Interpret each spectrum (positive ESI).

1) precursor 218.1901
[54.0586,145] [56.0570,184] [68.0546,160] [134.0958,213](C9H12N+ (C6H12 lost)) [135.9256,381] [148.1117,976](C10H14N+ (C5H10 lost)) [153.9364,382] [162.1272,400](C11H16N+ (C4H8 lost)) [166.8439,200] [174.1282,270](C12H16N+ (C3H8 lost)) [176.1425,303](C12H18N+ (C3H6 lost)) [218.1900,9999](precursor)
ID: Tentative composition C15H24N+. RT 563 s.
Structure candidates for C15H23N [M+H]+, most likely first: 3,5,5,8,8-pentamethyl-6,7-dihydronaphthalen-2-amine, Cc1cc2c(cc1N)C(C)(C)CCC2(C)C, p=0.21; Myrmicarin 217, CCCc1c(CC)c2n3c1CCC3CCC2, p=0.15; not listed, p=0.64

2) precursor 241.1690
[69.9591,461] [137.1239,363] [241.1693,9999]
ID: Tentative composition C16H21N2+. A better scan would help confirm this. RT 563 s.

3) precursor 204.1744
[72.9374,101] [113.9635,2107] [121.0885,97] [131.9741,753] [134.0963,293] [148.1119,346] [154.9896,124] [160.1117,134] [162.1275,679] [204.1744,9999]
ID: Tentative composition C14H22N+. A better scan would help confirm this. RT 564 s.

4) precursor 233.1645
[148.1122,1279](C10H14N+ (C4H7NO lost)) [162.1283,593](C11H16N+ (C3H5NO lost)) [174.1278,2032](C12H16N+ (C2H5NO lost)) [190.1590,1622](C13H20N+ (HNCO lost)) [216.1715,392] [233.1647,9999](precursor)
ID: Likely formula C14H20N2O ([M+H]+, ion C14H21N2O+). RT 564 s.

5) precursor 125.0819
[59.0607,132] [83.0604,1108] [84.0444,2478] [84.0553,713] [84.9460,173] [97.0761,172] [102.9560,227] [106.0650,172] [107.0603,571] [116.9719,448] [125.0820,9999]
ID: Tentative composition C5H9N4+. RT 566 s.

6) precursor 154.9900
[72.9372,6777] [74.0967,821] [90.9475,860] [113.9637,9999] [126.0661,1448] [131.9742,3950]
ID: Reads as inorganic or metal-containing ion. RT 569 s.

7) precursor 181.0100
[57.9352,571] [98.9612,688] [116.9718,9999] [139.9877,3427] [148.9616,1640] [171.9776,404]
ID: Reads as inorganic or metal-containing ion. RT 573 s.

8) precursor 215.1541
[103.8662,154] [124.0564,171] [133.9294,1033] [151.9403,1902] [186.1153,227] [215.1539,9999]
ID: The ion is C14H19N2+. Another ion of the same compound would help confirm this. RT 573 s.

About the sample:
Sample origin: Rattus
Acquired on: Q Exactive
Preparation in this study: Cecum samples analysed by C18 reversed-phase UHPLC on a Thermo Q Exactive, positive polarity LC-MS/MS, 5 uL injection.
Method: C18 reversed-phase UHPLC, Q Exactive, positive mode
Material: cecum
Dataset: SEED - Rat Cecum
Keywords: SEED, CMI, rat, cecum
